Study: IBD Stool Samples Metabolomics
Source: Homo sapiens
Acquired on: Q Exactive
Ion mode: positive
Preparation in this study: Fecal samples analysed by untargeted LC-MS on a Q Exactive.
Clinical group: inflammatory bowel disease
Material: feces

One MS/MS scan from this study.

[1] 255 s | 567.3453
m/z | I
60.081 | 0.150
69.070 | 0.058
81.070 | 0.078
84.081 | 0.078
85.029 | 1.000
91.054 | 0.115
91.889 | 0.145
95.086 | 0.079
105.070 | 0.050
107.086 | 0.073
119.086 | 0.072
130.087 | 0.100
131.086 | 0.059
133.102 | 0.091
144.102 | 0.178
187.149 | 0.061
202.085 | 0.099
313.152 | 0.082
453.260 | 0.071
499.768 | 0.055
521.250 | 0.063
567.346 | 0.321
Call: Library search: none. No formula scored well. Fragments with one fitting formula: 144.102 C7H14NO2+, 133.102 C10H13+, 131.086 C10H11+, 130.087 C6H12NO2+, 119.086 C9H11+, 107.086 C8H11+, 105.070 C8H9+, 95.086 C7H11+, 91.054 C7H7+, 85.029 C4H5O2+, 84.081 C5H10N+, 81.070 C6H9+, 69.070 C5H9+, 60.081 C3H10N+.
